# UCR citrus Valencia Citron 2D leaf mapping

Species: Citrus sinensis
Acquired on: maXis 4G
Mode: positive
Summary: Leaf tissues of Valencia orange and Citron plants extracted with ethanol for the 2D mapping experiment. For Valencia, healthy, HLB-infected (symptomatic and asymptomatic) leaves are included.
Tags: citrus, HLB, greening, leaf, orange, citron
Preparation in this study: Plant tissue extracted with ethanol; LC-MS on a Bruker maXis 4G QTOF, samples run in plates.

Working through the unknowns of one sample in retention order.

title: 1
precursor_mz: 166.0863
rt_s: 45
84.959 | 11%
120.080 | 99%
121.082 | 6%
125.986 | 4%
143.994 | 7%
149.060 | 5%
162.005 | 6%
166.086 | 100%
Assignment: Likely Phenylalanine, NC(Cc1ccccc1)C(=O)O (C9H11NO2, [M+H]+). Class: Carboxylic acids and derivatives. This scan alone may not settle the call.
Assigned peaks: 120.080 C8H10N+ phenylalanine immonium; 149.060 C9H9O2+ (NH3 lost); 166.086 precursor
Candidates for C9H11NO2 [M+H]+, with the chance of each: Phenylalanine, NC(Cc1ccccc1)C(=O)O: 0.87; none of these: 0.13

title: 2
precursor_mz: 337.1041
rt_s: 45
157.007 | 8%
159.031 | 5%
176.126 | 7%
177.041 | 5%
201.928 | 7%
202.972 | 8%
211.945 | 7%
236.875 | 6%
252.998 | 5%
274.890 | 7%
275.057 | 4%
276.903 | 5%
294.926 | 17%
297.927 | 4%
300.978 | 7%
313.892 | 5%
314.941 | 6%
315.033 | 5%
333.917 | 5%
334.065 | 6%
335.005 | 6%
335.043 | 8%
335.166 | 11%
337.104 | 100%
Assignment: Best ion formula, uncertain: C18H18NaO5+. Another ion of the same compound would help confirm this.

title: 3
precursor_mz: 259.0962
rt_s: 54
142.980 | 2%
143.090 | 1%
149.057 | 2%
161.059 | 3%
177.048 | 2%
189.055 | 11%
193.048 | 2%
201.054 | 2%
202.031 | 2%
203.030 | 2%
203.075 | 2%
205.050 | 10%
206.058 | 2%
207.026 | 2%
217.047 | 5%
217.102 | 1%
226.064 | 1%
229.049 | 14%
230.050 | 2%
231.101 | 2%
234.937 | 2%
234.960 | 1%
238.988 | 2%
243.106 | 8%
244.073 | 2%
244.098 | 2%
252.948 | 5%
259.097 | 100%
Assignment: Likely formula C15H14O4 ([M+H]+, ion C15H15O4+).
Assigned peaks: 161.059 C10H9O2+ (C5H6O2 lost); 189.055 C11H9O3+ (C4H6O lost); 193.048 C10H9O4+ (C5H6 lost); 201.054 C12H9O3+ (C3H6O lost); 205.050 C11H9O4+ (C4H6 lost); 217.047 C12H9O4+ (C3H6 lost); 229.049 C13H9O4+ (C2H6 lost); 231.101 C14H15O3+ (CO lost); 259.097 precursor
Candidates for C15H14O4 [M+H]+, with the chance of each: Ptaeroxylin, CC1=CCc2c(cc3oc(C)cc(=O)c3c2O)OC1: 0.09; 5-hydroxy-2,2,8-trimethylpyrano[2,3-f]chromen-10-one, Cc1cc(=O)c2c3c(c(O)cc2o1)C=CC(C)(C)O3: 0.03; none of these: 0.88

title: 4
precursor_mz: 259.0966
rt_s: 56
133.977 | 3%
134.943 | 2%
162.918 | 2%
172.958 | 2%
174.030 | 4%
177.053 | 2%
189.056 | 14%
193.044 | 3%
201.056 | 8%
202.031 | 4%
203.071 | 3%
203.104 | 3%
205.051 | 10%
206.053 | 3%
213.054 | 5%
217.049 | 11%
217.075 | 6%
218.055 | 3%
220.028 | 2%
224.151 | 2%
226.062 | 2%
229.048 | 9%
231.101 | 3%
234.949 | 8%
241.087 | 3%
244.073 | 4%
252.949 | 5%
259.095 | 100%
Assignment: Tentatively Ptaeroxylin, CC1=CCc2c(cc3oc(C)cc(=O)c3c2O)OC1 or a related isomer (C15H14O4, [M+H]+).
Assigned peaks: 177.053 C10H9O3+ (C5H6O lost); 189.056 C11H9O3+ (C4H6O lost); 203.071 C12H11O3+ (C3H4O lost); 203.104 C13H15O2+ (C2O2 lost); 205.051 C11H9O4+ (C4H6 lost); 213.054 C13H9O3+ (C2H6O lost); 217.049 C12H9O4+ (C3H6 lost); 229.048 C13H9O4+ (C2H6 lost); 231.101 C14H15O3+ (CO lost); 241.087 C15H13O3+ (H2O lost); 259.095 precursor
Candidates for C15H14O4 [M+H]+, with the chance of each: Ptaeroxylin, CC1=CCc2c(cc3oc(C)cc(=O)c3c2O)OC1: 0.43; none of these: 0.57

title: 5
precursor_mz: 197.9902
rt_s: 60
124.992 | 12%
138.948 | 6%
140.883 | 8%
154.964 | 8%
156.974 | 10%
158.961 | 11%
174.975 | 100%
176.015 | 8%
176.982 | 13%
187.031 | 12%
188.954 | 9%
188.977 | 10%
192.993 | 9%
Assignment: Likely inorganic or metal-containing ion. This scan alone may not settle the call.

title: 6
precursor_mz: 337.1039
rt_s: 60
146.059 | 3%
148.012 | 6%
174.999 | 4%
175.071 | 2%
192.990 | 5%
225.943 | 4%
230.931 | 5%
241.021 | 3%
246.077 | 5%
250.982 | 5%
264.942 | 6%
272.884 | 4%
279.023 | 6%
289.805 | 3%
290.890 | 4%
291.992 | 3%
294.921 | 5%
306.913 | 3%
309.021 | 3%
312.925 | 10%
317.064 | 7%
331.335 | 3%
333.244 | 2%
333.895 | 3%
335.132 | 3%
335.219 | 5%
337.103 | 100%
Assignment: Best ion formula, uncertain: C18H18NaO5+. Another ion of the same compound would help confirm this.

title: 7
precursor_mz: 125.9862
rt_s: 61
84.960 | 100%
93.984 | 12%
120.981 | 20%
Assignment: Likely calcium adduct ion: CaC3H4NO2+. This scan alone may not settle the call.

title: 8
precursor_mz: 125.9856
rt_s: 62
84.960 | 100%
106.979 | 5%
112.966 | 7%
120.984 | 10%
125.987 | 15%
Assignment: Likely calcium adduct ion: CaC3H4NO2+. This scan alone may not settle the call.

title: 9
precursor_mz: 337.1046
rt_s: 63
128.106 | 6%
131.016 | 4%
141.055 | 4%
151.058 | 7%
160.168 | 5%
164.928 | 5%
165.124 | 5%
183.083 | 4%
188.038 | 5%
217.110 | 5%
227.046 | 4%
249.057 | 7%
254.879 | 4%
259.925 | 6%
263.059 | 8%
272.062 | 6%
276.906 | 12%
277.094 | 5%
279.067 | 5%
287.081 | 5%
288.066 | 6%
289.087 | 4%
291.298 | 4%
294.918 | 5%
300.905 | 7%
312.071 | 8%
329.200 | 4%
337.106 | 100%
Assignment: Best ion formula, uncertain: C18H18NaO5+. Another ion of the same compound would help confirm this.

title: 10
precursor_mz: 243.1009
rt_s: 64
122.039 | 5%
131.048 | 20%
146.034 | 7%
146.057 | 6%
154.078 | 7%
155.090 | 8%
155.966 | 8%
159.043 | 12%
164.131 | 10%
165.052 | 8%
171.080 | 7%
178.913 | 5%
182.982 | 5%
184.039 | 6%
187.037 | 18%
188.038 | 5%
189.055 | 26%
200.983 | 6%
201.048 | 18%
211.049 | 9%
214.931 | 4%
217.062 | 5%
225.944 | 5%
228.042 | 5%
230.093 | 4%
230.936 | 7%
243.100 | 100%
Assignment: Best ion formula, uncertain: C15H15O3+.

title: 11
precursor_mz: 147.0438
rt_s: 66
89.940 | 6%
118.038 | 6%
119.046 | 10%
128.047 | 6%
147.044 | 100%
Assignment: Composition C9H7O2+; not identified further.

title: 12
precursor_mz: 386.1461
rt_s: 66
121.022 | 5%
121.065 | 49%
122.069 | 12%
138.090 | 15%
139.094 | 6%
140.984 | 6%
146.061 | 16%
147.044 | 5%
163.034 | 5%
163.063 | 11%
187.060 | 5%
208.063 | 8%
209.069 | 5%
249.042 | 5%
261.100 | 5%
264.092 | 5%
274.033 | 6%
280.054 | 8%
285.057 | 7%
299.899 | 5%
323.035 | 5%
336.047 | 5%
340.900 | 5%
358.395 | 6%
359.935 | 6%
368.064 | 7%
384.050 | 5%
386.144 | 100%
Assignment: Likely formula C17H23NO9 ([M+H]+, ion C17H24NO9+). This scan alone may not settle the call.
Assigned peaks: 121.065 C8H9O+; 138.090 C8H12NO+; 147.044 C9H7O2+; 187.060 C8H11O5+; 285.057 C12H13O8+; 386.144 precursor
Candidates for C17H23NO9 [M+H]+, with the chance of each: NCCc1ccc(OC2OC(COC(=O)CC(=O)O)C(O)C(O)C2O)cc1 (in silico): 0.17; none of these: 0.83

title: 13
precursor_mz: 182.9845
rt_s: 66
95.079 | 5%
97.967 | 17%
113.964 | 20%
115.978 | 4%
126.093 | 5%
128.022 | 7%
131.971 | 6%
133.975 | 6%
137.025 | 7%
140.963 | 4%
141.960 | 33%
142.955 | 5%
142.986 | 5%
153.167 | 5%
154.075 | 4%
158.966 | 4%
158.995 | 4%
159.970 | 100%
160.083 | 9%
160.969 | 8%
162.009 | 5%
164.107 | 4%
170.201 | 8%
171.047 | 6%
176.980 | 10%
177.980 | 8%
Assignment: Likely inorganic or metal-containing ion.

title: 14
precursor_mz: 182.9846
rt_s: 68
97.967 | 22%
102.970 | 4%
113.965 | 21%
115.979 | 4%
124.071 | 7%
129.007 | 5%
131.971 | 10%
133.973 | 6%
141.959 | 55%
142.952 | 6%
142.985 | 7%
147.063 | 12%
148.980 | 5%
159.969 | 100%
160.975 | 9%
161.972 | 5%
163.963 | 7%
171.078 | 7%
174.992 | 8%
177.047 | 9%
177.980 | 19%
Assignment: Likely inorganic or metal-containing ion.

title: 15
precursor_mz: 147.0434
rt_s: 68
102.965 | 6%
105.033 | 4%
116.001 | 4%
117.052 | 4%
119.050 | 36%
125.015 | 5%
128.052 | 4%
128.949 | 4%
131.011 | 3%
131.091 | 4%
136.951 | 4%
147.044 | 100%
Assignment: Best ion formula, uncertain: C9H7O2+.
Assigned peaks: 105.033 C7H5O+ (C2H2O lost); 119.050 C8H7O+ (CO lost); 147.044 precursor

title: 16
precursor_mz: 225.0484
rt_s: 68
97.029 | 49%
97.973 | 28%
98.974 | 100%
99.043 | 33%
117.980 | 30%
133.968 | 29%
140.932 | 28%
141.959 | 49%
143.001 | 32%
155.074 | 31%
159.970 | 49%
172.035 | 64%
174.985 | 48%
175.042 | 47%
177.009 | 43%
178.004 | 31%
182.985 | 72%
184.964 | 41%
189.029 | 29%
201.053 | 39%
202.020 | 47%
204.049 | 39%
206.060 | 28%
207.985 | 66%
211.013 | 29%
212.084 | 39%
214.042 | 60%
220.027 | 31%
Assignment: Fragments with one fitting formula: 97.029 C5H5O2+.

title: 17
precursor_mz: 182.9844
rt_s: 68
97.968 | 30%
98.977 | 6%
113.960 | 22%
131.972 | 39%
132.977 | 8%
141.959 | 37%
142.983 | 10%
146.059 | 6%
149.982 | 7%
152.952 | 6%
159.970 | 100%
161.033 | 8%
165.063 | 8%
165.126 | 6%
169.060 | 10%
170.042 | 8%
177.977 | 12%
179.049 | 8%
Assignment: Likely inorganic or metal-containing ion.

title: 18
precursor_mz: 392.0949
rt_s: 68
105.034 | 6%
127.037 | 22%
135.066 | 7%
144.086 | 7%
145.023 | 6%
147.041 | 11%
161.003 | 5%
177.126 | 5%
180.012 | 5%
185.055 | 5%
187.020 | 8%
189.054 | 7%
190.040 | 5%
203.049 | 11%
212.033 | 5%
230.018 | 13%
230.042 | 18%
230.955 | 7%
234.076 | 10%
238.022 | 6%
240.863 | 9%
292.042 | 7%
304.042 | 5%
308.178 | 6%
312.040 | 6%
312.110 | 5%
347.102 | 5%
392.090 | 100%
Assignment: Likely formula C16H19NO9 ([M+Na]+, ion C16H19NNaO9+). This scan alone may not settle the call.
Assigned peaks: 105.034 C7H5O+; 127.037 C4H8NaO3+; 135.066 C5H11O4+; 147.041 C7H8NaO2+; 185.055 C10H10NaO2+; 187.020 C5H8NaO6+; 189.054 C11H9O3+; 230.042 C10H9NNaO4+; 234.076 C12H12NO4+; 292.042 C11H11NNaO7+; 304.042 C12H11NNaO7+ (C4H8O2 lost); 312.110 C14H18NO7+ (C2HNaO2 lost); 392.090 precursor
Candidates for C16H19NO9 [M+Na]+, with the chance of each: O=C(O)CC1(OC2OC(CO)C(O)C(O)C2O)C(=O)Nc2ccccc21: 0.15; none of these: 0.85

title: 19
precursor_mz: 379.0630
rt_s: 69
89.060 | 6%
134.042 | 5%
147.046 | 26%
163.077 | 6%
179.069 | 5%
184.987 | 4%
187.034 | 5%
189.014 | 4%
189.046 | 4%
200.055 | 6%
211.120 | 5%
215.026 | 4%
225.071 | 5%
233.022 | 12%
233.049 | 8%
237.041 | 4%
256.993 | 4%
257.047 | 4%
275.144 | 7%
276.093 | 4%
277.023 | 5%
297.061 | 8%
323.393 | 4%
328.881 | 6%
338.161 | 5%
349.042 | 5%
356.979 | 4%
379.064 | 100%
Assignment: Best ion formula, uncertain: C15H16NaO10+. This scan alone may not settle the call.
